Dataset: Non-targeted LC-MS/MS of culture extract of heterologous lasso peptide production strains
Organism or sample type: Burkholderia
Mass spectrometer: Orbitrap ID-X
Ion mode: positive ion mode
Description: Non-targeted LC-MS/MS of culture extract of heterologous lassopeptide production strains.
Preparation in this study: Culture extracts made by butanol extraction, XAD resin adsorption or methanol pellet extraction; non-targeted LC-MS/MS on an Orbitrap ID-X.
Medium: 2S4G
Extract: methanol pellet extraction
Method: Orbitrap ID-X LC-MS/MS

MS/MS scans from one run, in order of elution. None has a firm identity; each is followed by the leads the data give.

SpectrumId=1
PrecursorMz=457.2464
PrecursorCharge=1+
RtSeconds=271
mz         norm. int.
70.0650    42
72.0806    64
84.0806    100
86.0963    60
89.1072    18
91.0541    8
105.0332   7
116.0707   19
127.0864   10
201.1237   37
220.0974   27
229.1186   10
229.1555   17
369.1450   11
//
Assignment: Ion C24H33N4O5+, likely [M+H]+ of C24H32N4O5; structure open. Likely class: Benzene and substituted derivatives.
Peak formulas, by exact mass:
  m/z 70.0650 C4H8N+
  m/z 72.0806 C4H10N+
  m/z 84.0806 C5H10N+
  m/z 86.0963 C5H12N+
  m/z 89.1072 C4H13N2+
  m/z 91.0541 C7H7+
  m/z 105.0332 C7H5O+
  m/z 116.0707 C5H10NO2+
  m/z 127.0864 C6H11N2O+
  m/z 201.1237 C9H17N2O3+
  m/z 220.0974 C12H14NO3+
  m/z 229.1186 C10H17N2O4+
  m/z 229.1555 C11H21N2O3+
  m/z 369.1450 C20H21N2O5+

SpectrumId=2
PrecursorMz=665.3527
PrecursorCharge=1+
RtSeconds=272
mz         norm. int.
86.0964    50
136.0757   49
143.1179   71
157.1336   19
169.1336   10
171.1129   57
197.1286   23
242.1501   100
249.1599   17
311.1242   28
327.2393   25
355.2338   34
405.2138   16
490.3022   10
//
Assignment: Tentative composition C31H49N6O10+.
Peak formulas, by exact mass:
  m/z 86.0964 C5H12N+
  m/z 136.0757 C8H10NO+
  m/z 143.1179 C7H15N2O+
  m/z 157.1336 C8H17N2O+
  m/z 169.1336 C9H17N2O+
  m/z 171.1129 C8H15N2O2+
  m/z 197.1286 C10H17N2O2+
  m/z 242.1501 C11H20N3O3+
  m/z 249.1599 C14H21N2O2+
  m/z 327.2393 C16H31N4O3+
  m/z 405.2138 C20H29N4O5+

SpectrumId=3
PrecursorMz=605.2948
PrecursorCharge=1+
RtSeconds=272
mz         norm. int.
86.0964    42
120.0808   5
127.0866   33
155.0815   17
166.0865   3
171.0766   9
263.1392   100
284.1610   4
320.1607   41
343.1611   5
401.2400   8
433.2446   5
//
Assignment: Tentative composition C28H41N6O9+.
Peak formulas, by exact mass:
  m/z 86.0964 C5H12N+
  m/z 120.0808 C8H10N+
  m/z 127.0866 C6H11N2O+
  m/z 155.0815 C7H11N2O2+
  m/z 171.0766 C7H11N2O3+
  m/z 263.1392 C14H19N2O3+
  m/z 284.1610 C13H22N3O4+
  m/z 320.1607 C16H22N3O4+
  m/z 343.1611 C14H23N4O6+
  m/z 401.2400 C18H33N4O6+

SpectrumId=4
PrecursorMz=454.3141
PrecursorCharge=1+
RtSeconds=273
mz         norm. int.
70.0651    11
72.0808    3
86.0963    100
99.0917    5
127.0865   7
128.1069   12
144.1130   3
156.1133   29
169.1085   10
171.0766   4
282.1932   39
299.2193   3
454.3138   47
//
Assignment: By mass alone: 169.1085 C7H13N4O+, 156.1133 C7H14N3O+, 128.1069 C7H14NO+, 127.0865 C6H11N2O+, 99.0917 C5H11N2+, 86.0963 C5H12N+, 70.0651 C4H8N+.

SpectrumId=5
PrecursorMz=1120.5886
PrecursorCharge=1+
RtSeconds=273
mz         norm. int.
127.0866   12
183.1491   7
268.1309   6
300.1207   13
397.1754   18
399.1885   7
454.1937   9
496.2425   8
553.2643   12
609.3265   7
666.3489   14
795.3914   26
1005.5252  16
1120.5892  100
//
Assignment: By mass alone: 127.0866 C6H11N2O+.

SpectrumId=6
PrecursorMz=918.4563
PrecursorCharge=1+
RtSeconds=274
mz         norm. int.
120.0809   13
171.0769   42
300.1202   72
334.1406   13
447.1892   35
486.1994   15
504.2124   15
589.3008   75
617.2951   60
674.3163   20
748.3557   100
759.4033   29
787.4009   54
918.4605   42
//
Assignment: By mass alone: 171.0769 C7H11N2O3+, 120.0809 C8H10N+.

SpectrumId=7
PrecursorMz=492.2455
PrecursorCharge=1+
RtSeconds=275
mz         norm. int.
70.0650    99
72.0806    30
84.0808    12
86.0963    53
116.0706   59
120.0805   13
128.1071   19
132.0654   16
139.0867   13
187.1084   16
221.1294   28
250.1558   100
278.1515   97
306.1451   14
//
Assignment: Tentative composition C23H34N5O7+. This spectrum alone may not be enough to confirm it.
Ranked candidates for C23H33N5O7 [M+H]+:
  CC(C)C(NC(=O)CN)C(=O)N1CC(O)CC1C(=O)NCC(=O)NC(Cc1ccccc1)C(=O)O (in silico) (0.12)
  not listed (0.88)
Peak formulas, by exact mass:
  m/z 70.0650 C4H8N+
  m/z 72.0806 C4H10N+
  m/z 84.0808 C5H10N+
  m/z 86.0963 C5H12N+
  m/z 116.0706 C5H10NO2+
  m/z 120.0805 C8H10N+
  m/z 128.1071 C7H14NO+
  m/z 132.0654 C5H10NO3+
  m/z 139.0867 C7H11N2O+
  m/z 187.1084 C8H15N2O3+
  m/z 221.1294 C12H17N2O2+
  m/z 250.1558 C13H20N3O2+
  m/z 278.1515 C16H22O4+•
  m/z 306.1451 C15H20N3O4+

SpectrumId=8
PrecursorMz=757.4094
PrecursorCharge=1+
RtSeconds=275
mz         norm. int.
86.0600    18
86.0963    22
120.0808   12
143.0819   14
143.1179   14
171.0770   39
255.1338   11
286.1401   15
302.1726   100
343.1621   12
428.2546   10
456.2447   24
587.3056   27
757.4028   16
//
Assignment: Tentative composition C33H57N8O12+.
Peak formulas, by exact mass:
  m/z 86.0600 C4H8NO+
  m/z 86.0963 C5H12N+
  m/z 120.0808 C8H10N+
  m/z 143.0819 C6H11N2O2+
  m/z 143.1179 C7H15N2O+
  m/z 171.0770 C7H11N2O3+
  m/z 255.1338 C12H19N2O4+
  m/z 302.1726 C14H20N7O+
  m/z 428.2546 C24H34N3O4+
  m/z 757.4028 C33H57N8O12+ precursor

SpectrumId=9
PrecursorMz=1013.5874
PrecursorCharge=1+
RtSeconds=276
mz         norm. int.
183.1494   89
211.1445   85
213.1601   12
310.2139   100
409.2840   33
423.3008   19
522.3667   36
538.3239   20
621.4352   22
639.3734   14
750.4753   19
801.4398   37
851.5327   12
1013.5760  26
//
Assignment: Losses from the precursor: C6H10O5 to 851.5327.

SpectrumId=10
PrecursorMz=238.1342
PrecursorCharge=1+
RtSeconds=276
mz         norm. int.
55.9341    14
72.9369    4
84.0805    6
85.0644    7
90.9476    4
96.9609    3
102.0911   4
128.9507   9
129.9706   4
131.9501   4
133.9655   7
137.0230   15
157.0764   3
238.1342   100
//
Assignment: By mass alone: 157.0764 C10H9N2+, 84.0805 C5H10N+.

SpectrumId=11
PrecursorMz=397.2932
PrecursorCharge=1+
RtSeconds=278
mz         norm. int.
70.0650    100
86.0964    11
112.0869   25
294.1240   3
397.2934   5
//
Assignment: By mass alone: 112.0869 C5H10N3+, 86.0964 C5H12N+, 70.0650 C4H8N+. Tentative formulas, best first: C19H37N6O3+ (86% of fragment height).

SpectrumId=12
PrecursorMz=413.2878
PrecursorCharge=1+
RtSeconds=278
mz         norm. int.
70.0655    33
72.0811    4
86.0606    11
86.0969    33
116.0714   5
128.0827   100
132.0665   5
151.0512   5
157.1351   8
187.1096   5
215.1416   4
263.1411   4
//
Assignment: By mass alone: 86.0969 C5H12N+, 86.0606 C4H8NO+, 70.0655 C4H8N+.

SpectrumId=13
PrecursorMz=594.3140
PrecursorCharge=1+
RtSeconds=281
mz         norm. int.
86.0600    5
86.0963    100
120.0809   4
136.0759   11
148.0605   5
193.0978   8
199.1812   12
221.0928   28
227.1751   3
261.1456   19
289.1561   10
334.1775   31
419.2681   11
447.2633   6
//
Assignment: Tentative composition C28H44N5O9+.
Ranked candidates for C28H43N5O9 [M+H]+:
  CCC(C)C(N)C(=O)NC(C(=O)NCC(=O)NC(CCC(=O)O)C(=O)NC(Cc1ccc(O)cc1)C(=O)O)C(C)CC (0.07)
  CCC(C)C(NC(=O)CNC(=O)C(Cc1ccc(O)cc1)NC(=O)C(N)CC(C)C)C(=O)NC(CCC(=O)O)C(=O)O (in silico) (0.05)
  CCC(C)C(NC(=O)C(CC(C)C)NC(=O)CNC(=O)C(N)CCC(=O)O)C(=O)NC(Cc1ccc(O)cc1)C(=O)O (0.05)
  not listed (0.83)
Peak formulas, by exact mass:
  m/z 86.0600 C4H8NO+
  m/z 86.0963 C5H12N+
  m/z 120.0809 C8H10N+
  m/z 136.0759 C8H10NO+
  m/z 148.0605 C5H10NO4+
  m/z 193.0978 C10H13N2O2+
  m/z 199.1812 C11H23N2O+
  m/z 221.0928 C11H13N2O3+
  m/z 261.1456 C11H21N2O5+

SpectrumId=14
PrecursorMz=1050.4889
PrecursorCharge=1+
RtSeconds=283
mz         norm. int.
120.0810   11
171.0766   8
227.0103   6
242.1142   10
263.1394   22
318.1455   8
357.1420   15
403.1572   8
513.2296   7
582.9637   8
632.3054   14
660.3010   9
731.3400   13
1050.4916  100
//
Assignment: By mass alone: 171.0766 C7H11N2O3+, 120.0810 C8H10N+.

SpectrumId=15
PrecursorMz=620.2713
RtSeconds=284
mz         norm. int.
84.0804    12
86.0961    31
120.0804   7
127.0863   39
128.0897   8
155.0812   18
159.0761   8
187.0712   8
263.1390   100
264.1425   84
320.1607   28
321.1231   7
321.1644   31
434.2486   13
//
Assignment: By mass alone: 159.0761 C6H11N2O3+, 120.0804 C8H10N+, 86.0961 C5H12N+, 84.0804 C5H10N+.

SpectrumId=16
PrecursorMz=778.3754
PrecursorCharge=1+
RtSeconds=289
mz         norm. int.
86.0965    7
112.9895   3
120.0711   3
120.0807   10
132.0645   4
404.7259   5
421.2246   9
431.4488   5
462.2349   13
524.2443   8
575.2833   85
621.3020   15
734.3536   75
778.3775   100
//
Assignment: Tentative composition C37H53N7NaO10+. Another ion of the same compound would help confirm this.
Peak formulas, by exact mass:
  m/z 86.0965 C5H12N+
  m/z 120.0807 C8H10N+
  m/z 524.2443 C20H35N7NaO8+
  m/z 778.3775 C37H53N7NaO10+ precursor

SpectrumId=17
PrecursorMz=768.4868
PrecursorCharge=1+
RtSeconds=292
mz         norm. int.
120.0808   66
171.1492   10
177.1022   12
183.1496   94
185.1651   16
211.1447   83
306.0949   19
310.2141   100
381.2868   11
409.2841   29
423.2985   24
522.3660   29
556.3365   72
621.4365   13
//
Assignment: By mass alone: 171.1492 C9H19N2O+, 120.0808 C8H10N+.

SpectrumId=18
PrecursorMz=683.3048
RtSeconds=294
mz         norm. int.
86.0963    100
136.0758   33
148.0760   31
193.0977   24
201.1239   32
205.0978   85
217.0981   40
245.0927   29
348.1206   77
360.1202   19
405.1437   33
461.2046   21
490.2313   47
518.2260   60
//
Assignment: By mass alone: 136.0758 C8H10NO+, 86.0963 C5H12N+.

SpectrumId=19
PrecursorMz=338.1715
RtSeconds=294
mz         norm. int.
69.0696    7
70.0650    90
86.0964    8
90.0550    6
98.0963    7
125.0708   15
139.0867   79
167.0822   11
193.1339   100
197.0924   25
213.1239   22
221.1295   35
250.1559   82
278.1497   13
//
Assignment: Ion C16H24N3O5+, likely [M+H]+ of C16H23N3O5; structure open.
Peak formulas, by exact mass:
  m/z 69.0696 C5H9+
  m/z 70.0650 C4H8N+
  m/z 86.0964 C5H12N+
  m/z 90.0550 C3H8NO2+
  m/z 98.0963 C6H12N+
  m/z 125.0708 C6H9N2O+
  m/z 139.0867 C7H11N2O+
  m/z 167.0822 C8H11N2O2+
  m/z 193.1339 C11H17N2O+
  m/z 197.0924 C9H13N2O3+
  m/z 213.1239 C10H17N2O3+
  m/z 250.1559 C13H20N3O2+
  m/z 278.1497 C14H20N3O3+

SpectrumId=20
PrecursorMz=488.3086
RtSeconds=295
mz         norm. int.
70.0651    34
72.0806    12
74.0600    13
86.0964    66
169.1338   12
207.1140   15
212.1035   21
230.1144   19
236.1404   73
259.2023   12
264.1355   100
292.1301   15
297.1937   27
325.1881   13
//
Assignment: Tentative composition C21H46NO11+. This scan alone may not settle the call.
Peak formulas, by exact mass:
  m/z 212.1035 C11H16O4+•
  m/z 236.1404 C14H20O3+•
  m/z 264.1355 C15H20O4+•

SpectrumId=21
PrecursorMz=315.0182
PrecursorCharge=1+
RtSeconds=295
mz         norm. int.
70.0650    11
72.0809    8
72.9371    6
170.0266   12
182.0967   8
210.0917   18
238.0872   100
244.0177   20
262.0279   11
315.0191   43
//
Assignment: By mass alone: 72.0809 C4H10N+, 70.0650 C4H8N+.

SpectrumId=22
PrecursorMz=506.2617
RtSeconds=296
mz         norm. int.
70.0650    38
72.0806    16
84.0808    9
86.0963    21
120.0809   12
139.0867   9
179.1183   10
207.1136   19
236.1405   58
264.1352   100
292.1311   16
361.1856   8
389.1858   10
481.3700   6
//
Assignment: Tentative composition C24H36N5O7+.
Peak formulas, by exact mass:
  m/z 70.0650 C4H8N+
  m/z 72.0806 C4H10N+
  m/z 84.0808 C5H10N+
  m/z 86.0963 C5H12N+
  m/z 120.0809 C8H10N+
  m/z 139.0867 C7H11N2O+
  m/z 179.1183 C10H15N2O+
  m/z 207.1136 C11H15N2O2+
  m/z 236.1405 C14H20O3+•
  m/z 264.1352 C13H18N3O3+
  m/z 292.1311 C16H20O5+•

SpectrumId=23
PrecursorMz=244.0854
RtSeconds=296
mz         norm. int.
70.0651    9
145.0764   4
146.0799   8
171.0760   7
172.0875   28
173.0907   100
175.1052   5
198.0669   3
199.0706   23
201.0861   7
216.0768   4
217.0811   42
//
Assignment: By mass alone: 171.0760 C7H11N2O3+, 70.0651 C4H8N+.

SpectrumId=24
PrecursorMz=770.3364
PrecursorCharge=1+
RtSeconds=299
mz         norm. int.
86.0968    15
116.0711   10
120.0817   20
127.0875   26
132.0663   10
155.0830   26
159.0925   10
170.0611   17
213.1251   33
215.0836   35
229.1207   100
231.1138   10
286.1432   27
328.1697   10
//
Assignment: By mass alone: 116.0711 C5H10NO2+, 86.0968 C5H12N+.

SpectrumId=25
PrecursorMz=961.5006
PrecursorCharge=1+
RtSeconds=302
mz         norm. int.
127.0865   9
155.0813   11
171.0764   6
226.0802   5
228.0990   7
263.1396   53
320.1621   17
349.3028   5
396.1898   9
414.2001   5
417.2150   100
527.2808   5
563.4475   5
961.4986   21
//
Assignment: By mass alone: 171.0764 C7H11N2O3+, 155.0813 C7H11N2O2+, 127.0865 C6H11N2O+.

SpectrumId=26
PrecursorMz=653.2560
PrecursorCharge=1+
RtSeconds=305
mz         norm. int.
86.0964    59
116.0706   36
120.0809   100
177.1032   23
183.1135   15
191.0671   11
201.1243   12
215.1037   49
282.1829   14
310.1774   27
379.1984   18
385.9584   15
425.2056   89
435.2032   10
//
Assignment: By mass alone: 120.0809 C8H10N+, 116.0706 C5H10NO2+, 86.0964 C5H12N+.

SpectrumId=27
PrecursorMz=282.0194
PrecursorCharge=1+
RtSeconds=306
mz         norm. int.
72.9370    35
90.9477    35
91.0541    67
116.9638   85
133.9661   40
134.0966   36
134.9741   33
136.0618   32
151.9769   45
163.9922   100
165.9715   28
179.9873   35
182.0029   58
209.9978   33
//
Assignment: By mass alone: 91.0541 C7H7+.

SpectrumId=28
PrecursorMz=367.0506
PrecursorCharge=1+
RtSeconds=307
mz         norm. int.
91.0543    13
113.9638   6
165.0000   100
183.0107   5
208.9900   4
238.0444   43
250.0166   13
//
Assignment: By mass alone: 91.0543 C7H7+. Tentative formulas, best first: C17H11N4O4S+ (97% of fragment height).

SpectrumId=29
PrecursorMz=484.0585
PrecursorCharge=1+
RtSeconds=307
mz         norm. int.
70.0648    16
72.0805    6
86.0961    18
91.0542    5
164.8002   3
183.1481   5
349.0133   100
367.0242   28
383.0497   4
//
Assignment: By mass alone: 86.0961 C5H12N+, 72.0805 C4H10N+, 70.0648 C4H8N+.
